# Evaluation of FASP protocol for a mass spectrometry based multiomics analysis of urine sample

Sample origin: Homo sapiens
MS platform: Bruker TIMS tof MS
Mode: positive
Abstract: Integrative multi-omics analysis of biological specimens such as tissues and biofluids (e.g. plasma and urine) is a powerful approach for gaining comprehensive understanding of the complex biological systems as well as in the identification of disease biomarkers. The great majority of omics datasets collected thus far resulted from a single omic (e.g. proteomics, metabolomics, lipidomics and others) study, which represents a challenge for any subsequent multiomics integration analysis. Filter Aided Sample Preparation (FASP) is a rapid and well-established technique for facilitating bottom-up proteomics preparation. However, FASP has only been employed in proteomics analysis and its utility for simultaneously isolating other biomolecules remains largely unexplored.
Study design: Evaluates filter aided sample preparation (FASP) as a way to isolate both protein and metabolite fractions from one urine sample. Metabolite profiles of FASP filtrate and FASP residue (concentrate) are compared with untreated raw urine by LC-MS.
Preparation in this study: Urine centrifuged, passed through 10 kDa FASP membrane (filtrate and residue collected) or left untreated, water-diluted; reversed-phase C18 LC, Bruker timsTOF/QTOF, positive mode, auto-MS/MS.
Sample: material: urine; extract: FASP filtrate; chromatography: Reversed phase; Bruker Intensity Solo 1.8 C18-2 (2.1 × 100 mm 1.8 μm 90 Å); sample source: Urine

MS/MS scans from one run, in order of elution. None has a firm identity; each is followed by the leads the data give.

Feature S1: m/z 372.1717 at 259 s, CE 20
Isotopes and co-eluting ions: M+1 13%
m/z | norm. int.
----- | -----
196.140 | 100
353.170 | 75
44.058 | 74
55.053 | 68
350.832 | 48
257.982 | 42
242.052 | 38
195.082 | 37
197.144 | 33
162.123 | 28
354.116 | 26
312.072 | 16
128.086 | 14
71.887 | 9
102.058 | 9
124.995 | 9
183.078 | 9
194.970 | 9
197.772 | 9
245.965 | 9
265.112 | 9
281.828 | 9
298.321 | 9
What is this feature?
Losses from the precursor: C6H8O6 to 196.140. Fragments with one fitting formula: 55.053 C4H7+. No formula scored well. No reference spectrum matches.

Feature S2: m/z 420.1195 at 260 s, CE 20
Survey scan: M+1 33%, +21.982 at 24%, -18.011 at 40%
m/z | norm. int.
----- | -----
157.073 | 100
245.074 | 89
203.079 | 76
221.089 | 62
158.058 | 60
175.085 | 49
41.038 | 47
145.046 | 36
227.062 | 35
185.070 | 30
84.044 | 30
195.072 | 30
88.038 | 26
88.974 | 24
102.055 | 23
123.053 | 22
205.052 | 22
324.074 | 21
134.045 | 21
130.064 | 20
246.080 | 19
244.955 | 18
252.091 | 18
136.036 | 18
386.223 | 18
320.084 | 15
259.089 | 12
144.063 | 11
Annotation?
Fragments with one fitting formula: 102.055 C4H8NO2+, 88.038 C3H6NO2+, 41.038 C3H5+. Ranked ion formulas (unconfirmed): C19H22N3O6S+ (score 0.23, explains 96%). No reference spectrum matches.

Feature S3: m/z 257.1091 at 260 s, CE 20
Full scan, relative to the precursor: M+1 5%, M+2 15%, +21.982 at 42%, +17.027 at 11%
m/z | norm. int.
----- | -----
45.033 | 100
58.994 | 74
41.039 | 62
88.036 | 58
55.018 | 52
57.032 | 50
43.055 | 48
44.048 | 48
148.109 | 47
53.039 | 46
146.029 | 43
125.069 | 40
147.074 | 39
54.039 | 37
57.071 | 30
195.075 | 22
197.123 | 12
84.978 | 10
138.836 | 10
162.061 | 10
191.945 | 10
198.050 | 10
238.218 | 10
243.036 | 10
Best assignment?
Losses from the precursor: C5H8O4 to 125.069. Fragments with one fitting formula: 147.074 C5H11N2O3+, 57.071 C4H9+, 57.032 C3H5O+, 55.018 C3H3O+, 53.039 C4H5+, 45.033 C2H5O+, 44.048 C2H6N+, 43.055 C3H7+, 41.039 C3H5+. No formula scored well. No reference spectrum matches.

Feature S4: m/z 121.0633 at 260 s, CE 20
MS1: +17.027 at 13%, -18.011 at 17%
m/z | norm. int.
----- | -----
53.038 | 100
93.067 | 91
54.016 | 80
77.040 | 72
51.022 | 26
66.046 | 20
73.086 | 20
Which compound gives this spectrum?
Ion formula probably C8H9O+.

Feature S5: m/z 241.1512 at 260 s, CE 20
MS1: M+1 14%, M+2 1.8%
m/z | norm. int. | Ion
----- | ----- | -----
241.152 | 100 | C12H21N2O3+ precursor
58.064 | 37 | C3H8N+ (C9H13NO3 lost)
42.033 | 18 | C2H4N+ (C10H17NO3 lost)
84.080 | 8 | C5H10N+ (C7H11NO3 lost)
196.095 | 5 | C10H14NO3+ (C2H7N lost)
122.055 | 5 | 
184.092 | 5 | 
167.101 | 4 | 
53.041 | 4 | 
71.047 | 4 | C4H7O+ (C8H14N2O2 lost)
197.096 | 4 | 
121.081 | 4 | 
57.044 | 4 | C2H5N2+ (C10H16O3 lost)
128.107 | 4 | C7H14NO+ (C5H7NO2 lost)
158.057 | 4 | 
107.046 | 4 | C2H7N2O3+ (C10H14 lost)
43.018 | 4 | C2H3O+ (C10H18N2O2 lost)
70.067 | 4 | 
59.068 | 4 | 
72.079 | 4 | C4H10N+ (C8H11NO3 lost)
199.105 | 4 | C9H15N2O3+ (C3H6 lost)
45.032 | 3 | C2H5O+ (C10H16N2O2 lost)
55.017 | 3 | C3H3O+ (C9H18N2O2 lost)
205.097 | 3 | 
43.041 | 3 | 
136.070 | 3 | 
83.059 | 2 | C4H7N2+ (C8H14O3 lost)
42.005 | 1 | 
What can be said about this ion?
Ion formula probably C12H21N2O3+. This scan alone may not settle the call. (p = 0.86)

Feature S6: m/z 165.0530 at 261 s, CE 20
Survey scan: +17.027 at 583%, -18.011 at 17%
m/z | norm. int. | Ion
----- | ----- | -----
43.016 | 100 | C2H3O+ (C7H6O2 lost)
53.038 | 53 | C4H5+ (C5H4O3 lost)
41.043 | 11 | 
92.052 | 11 | 
105.853 | 11 | 
111.940 | 11 | 
150.180 | 11 | 
161.813 | 11 | 
Best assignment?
Composition C9H9O3+; not identified further. This scan alone may not settle the call. (p = 0.95)

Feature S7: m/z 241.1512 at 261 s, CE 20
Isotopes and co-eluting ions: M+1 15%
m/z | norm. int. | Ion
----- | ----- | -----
241.152 | 100 | C12H21N2O3+ precursor
58.065 | 77 | C3H8N+ (C9H13NO3 lost)
42.033 | 16 | C2H4N+ (C10H17NO3 lost)
57.058 | 13 | 
70.065 | 9 | C4H8N+ (C8H13NO3 lost)
44.052 | 7 | 
59.069 | 6 | 
53.037 | 6 | C4H5+ (C8H16N2O3 lost)
98.060 | 6 | C5H8NO+ (C7H13NO2 lost)
84.077 | 6 | 
80.049 | 5 | C5H6N+ (C7H15NO3 lost)
137.078 | 5 | 
68.021 | 5 | 
116.070 | 5 | C5H10NO2+ (C7H11NO lost)
85.066 | 5 | C5H9O+ (C7H12N2O2 lost)
196.100 | 5 | 
46.037 | 4 | 
128.107 | 4 | C7H14NO+ (C5H7NO2 lost)
144.100 | 4 | C7H14NO2+ (C5H7NO lost)
180.021 | 4 | 
55.053 | 4 | C4H7+ (C8H14N2O3 lost)
66.044 | 4 | 
212.102 | 4 | 
150.056 | 4 | 
165.052 | 3 | 
58.891 | 1 | 
55.081 | 1 | 
185.802 | 1 | 
What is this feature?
Ion formula probably C12H21N2O3+. (p = 0.88)

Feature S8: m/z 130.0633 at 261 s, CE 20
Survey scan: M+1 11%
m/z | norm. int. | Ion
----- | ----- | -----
130.064 | 100 | C9H8N+ precursor
53.038 | 45 | C4H5+ (C5H3N lost)
51.021 | 36 | C4H3+ (C5H5N lost)
91.947 | 17 | 
77.037 | 15 | C6H5+ (C3H3N lost)
46.996 | 14 | 
53.021 | 10 | 
63.022 | 10 | C5H3+ (C4H5N lost)
54.969 | 3 | 
69.884 | 3 | 
79.037 | 3 | 
Identity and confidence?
Composition C9H8N+; not identified further. This scan alone may not settle the call. (p = 0.98)

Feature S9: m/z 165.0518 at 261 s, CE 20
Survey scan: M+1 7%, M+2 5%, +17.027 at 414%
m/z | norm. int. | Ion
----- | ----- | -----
51.022 | 100 | C4H3+ (C5H6O3 lost)
53.038 | 66 | C4H5+ (C5H4O3 lost)
147.088 | 58 | 
50.014 | 31 | 
47.973 | 10 | 
110.099 | 10 | 
111.994 | 10 | 
123.856 | 10 | 
Annotation?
Composition C9H9O3+; not identified further. This scan alone may not settle the call. (p = 0.94)

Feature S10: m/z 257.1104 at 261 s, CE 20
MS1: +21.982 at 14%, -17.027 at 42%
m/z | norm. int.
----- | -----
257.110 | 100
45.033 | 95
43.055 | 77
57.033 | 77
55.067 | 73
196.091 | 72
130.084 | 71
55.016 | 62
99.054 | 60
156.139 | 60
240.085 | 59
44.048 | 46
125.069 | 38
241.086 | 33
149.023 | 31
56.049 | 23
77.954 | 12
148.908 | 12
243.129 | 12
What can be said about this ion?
Losses from the precursor: NH3 to 240.085, C5H8O4 to 125.069. Ranked ion formulas (unconfirmed): C11H17N2O5+ (score 0.60, explains 60%). The first would be C11H16N2O5 as [M+H]+. Under C11H17N2O5+: peaks explained: 240.085 C11H14NO5+, 149.023 C8H5O3+, 125.069 C6H9N2O+, 99.054 C4H7N2O+, 57.033 C3H5O+, 56.049 C3H6N+, 55.016 C3H3O+, 45.033 C2H5O+, 44.048 C2H6N+, 43.055 C3H7+. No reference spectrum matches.

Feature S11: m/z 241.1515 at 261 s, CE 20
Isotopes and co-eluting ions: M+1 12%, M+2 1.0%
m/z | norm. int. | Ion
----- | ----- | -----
241.151 | 100 | C12H21N2O3+ precursor
58.064 | 53 | C3H8N+ (C9H13NO3 lost)
166.098 | 17 | 
42.033 | 15 | C2H4N+ (C10H17NO3 lost)
96.044 | 11 | C5H6NO+ (C7H15NO2 lost)
196.095 | 9 | C10H14NO3+ (C2H7N lost)
53.003 | 8 | C3HO+ (C9H20N2O2 lost)
59.049 | 8 | C3H7O+ (C9H14N2O2 lost)
73.028 | 7 | C3H5O2+ (C9H16N2O lost)
41.039 | 7 | C3H5+
46.036 | 7 | 
44.049 | 7 | C2H6N+ (C10H15NO3 lost)
43.040 | 6 | 
43.053 | 6 | C3H7+ (C9H14N2O3 lost)
67.053 | 6 | C5H7+ (C7H14N2O3 lost)
73.078 | 6 | 
176.008 | 5 | 
212.050 | 5 | 
71.067 | 5 | 
44.979 | 5 | 
184.967 | 4 | 
56.050 | 4 | C3H6N+ (C9H15NO3 lost)
84.080 | 3 | C5H10N+ (C7H11NO3 lost)
162.125 | 1 | 
What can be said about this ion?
Ion formula probably C12H21N2O3+. This scan alone may not settle the call. (p = 0.86)

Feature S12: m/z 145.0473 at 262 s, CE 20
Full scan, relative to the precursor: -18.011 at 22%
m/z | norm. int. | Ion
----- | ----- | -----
43.019 | 100 | C2H3O+ (C4H6O3 lost)
70.956 | 84 | 
52.030 | 79 | 
85.027 | 79 | C4H5O2+ (C2H4O2 lost)
67.981 | 16 | 
91.953 | 16 | 
109.927 | 16 | 
110.152 | 16 | 
127.166 | 16 | 
What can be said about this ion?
Ion formula probably C6H9O4+. This scan alone may not settle the call. (p = 0.84)

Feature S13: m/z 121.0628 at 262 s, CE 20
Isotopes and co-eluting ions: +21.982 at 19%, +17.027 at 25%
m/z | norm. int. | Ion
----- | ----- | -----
53.038 | 100 | C4H5+ (C4H4O lost)
57.934 | 41 | 
51.023 | 38 | C4H3+ (C4H6O lost)
93.070 | 33 | C7H9+ (CO lost)
83.894 | 7 | 
What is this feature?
Ion formula probably C8H9O+. (p = 0.51)

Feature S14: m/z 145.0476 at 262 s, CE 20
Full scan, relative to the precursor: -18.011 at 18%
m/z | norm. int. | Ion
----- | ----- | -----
43.017 | 100 | C2H3O+ (C4H6O3 lost)
41.039 | 90 | C3H5+ (C3H4O4 lost)
65.988 | 15 | 
76.908 | 15 | 
102.088 | 15 | 
141.860 | 15 | 
Which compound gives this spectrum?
Composition C6H9O4+; not identified further. This scan alone may not settle the call. (p = 0.95)

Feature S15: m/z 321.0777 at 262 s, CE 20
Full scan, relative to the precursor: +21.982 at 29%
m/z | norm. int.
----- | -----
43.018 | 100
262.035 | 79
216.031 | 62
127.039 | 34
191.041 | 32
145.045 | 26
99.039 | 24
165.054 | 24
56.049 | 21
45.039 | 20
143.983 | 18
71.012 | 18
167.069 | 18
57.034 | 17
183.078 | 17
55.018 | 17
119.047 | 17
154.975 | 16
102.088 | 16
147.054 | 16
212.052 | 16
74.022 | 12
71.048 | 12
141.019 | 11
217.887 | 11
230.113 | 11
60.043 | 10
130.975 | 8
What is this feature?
Ion formula probably C12H17O10+. This scan alone may not settle the call. Some main peaks are unassigned, so the spectrum may be mixed.

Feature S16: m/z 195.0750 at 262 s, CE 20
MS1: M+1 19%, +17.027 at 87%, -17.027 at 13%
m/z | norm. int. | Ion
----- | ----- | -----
41.038 | 100 | C3H5+ (C6H6N2O3 lost)
99.103 | 100 | 
70.064 | 80 | C4H8N+ (C5H3NO3 lost)
123.066 | 75 | 
169.133 | 47 | 
81.041 | 29 | 
45.948 | 18 | 
70.981 | 18 | 
79.003 | 18 | 
174.799 | 18 | 
Identity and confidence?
Ion formula probably C9H11N2O3+. This ion alone may not settle the call. (p = 0.82)

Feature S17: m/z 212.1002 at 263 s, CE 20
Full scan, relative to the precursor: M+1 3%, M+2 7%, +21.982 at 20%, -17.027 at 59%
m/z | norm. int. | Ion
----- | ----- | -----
44.049 | 100 | C2H6N+ (C7H8N2O3 lost)
43.018 | 46 | C2H3O+ (C7H11N3O2 lost)
57.069 | 38 | C4H9+ (C5H5N3O3 lost)
153.064 | 37 | C7H9N2O2+ (C2H5NO lost)
150.101 | 36 | C8H12N3+ (CH2O3 lost)
84.051 | 35 | 
42.033 | 35 | C2H4N+ (C7H10N2O3 lost)
166.096 | 26 | C8H12N3O+ (CH2O2 lost)
152.069 | 26 | C8H10NO2+ (CH4N2O lost)
195.079 | 26 | 
70.004 | 24 | 
162.930 | 7 | 
175.806 | 7 | 
Which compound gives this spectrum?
Ion formula probably C9H14N3O3+. This scan alone may not settle the call. (p = 0.87)

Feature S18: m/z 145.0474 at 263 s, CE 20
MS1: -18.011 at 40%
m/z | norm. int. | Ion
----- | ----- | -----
85.026 | 100 | C4H5O2+ (C2H4O2 lost)
55.053 | 86 | C4H7+ (C2H2O4 lost)
41.037 | 83 | C3H5+ (C3H4O4 lost)
91.054 | 56 | 
55.997 | 15 | 
What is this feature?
Composition C6H9O4+; not identified further. This scan alone may not settle the call. (p = 0.90)

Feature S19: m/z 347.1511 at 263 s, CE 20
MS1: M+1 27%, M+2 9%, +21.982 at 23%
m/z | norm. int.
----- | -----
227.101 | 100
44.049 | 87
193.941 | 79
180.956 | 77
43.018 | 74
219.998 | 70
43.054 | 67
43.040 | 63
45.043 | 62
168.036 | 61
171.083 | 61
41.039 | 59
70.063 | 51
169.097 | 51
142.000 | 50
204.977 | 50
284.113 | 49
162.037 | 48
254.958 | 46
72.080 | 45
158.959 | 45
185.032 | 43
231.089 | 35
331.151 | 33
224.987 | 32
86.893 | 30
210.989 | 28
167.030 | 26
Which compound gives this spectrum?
Fragments with one fitting formula: 72.080 C4H10N+, 70.063 C4H8N+, 44.049 C2H6N+, 43.054 C3H7+, 43.018 C2H3O+, 41.039 C3H5+. No formula scored well. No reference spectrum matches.
